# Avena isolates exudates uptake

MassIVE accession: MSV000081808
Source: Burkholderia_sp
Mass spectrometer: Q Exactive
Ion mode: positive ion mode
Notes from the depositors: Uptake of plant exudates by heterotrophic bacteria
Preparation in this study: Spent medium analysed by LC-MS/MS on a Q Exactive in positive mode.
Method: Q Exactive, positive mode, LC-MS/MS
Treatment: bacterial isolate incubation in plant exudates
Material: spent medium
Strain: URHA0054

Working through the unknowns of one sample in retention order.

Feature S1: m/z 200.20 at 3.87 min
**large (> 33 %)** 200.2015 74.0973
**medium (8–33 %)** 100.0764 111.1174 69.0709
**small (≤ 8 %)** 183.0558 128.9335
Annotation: Small ions: 111.1174 C8H15+, 100.0764 C5H10NO+, 74.0973 C4H12N+, 69.0709 C5H9+. Formula: undetermined. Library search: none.

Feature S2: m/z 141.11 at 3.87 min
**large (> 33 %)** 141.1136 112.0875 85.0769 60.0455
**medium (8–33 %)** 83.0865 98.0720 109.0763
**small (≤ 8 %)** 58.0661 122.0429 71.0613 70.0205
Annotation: Formula: undetermined. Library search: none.

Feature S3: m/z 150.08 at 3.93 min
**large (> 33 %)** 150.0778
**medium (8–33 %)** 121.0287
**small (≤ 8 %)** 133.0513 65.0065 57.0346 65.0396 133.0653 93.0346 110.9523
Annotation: Small ions: 93.0346 C6H5O+. Formula: undetermined. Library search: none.

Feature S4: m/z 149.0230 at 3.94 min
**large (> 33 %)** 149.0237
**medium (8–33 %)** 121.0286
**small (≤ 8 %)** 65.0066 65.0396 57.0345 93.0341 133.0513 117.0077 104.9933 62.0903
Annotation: Small ions: 93.0341 C6H5O+, 65.0396 C5H5+, 57.0345 C3H5O+. Formula: undetermined. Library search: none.

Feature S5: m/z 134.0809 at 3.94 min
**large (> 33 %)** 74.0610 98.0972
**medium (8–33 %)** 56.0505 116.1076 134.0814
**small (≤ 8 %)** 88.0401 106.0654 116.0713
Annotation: Small ions: 74.0610 C3H8NO+, 56.0505 C3H6N+. Formula: undetermined. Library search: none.

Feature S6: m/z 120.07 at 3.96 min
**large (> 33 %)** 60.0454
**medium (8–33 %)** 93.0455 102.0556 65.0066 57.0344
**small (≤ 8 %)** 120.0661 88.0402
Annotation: Formula: undetermined. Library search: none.

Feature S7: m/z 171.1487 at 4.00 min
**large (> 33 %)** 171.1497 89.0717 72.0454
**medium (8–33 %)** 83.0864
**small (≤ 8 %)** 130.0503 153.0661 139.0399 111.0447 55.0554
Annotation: Small ions: 89.0717 C3H9N2O+, 83.0864 C6H11+, 72.0454 C3H6NO+. Formula: undetermined. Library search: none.

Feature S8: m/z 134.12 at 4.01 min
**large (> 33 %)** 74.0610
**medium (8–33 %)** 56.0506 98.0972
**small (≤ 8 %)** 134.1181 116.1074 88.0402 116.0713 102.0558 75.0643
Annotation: Small ions: 74.0610 C3H8NO+. Formula: undetermined. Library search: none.

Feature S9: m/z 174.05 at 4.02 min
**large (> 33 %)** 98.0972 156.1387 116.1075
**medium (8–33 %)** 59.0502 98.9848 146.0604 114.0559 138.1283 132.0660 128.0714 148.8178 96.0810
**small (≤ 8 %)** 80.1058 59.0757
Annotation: Formula: undetermined. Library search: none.

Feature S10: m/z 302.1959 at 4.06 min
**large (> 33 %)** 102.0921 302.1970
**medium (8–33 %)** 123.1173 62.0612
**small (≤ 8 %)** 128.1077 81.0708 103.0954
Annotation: Small ions: 123.1173 C9H15+, 102.0921 C5H12NO+, 62.0612 C2H8NO+. Formula: undetermined. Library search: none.

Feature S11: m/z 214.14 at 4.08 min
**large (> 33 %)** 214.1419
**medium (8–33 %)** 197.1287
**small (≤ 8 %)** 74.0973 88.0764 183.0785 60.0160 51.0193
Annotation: Small ions: 74.0973 C4H12N+. Formula: undetermined. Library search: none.

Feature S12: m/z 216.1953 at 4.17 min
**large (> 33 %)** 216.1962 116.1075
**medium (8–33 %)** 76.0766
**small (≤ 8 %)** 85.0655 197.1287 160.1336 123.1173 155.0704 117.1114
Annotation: Small ions: 85.0655 C5H9O+, 76.0766 C3H10NO+. Formula: undetermined. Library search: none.

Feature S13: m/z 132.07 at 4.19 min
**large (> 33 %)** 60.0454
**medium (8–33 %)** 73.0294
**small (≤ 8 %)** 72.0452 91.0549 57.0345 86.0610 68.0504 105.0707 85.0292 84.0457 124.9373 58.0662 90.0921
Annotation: Small ions: 91.0549 C7H7+. Formula: undetermined. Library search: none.

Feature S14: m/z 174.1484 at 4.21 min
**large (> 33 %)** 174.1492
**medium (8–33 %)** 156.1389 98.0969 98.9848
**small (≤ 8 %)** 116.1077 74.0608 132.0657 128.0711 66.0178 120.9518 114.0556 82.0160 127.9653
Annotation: Small ions: 116.1077 C6H14NO+, 98.0969 C6H12N+, 74.0608 C3H8NO+. Formula: undetermined. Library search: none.

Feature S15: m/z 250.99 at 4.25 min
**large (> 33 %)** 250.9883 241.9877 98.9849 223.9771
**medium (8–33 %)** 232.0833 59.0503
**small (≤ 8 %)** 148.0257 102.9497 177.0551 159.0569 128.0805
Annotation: Likely inorganic or metal-containing ion. This scan alone may not settle the call.
